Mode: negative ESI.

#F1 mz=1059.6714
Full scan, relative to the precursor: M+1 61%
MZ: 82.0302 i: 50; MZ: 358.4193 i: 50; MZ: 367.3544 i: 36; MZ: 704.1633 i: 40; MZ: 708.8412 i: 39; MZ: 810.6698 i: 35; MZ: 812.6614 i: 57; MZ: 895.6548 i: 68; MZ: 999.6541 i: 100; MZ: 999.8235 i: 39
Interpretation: Mass differences fit C2H4O2 to 999.6541. Fragments with one fitting formula: 82.0302 C4H4NO-. Formula: undetermined. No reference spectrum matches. Eluted at 722 s. Collision energy 20.

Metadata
Source given for the study: Mesocricetus auratus
Instrument: Agilent 6545 QTOF
Preparation in this study: Right brain hemisphere snap-frozen, lipids extracted at CEMBIO; reversed-phase UHPLC (Poroshell 120 EC-C18) with Agilent 6545 QTOF-MS, positive and negative ESI, iterative MS/MS.
Sample: material: Brain; chromatography: Reversed phase; Agilent InfinityLab Poroshell 120 EC-C18 (100 x 3mm,2.7um)
Project: Advanced Lipidomics Using UHPLC-ESI-QTOF-MS/MS Reveals Novel Lipids in Hibernating Syrian Hamsters
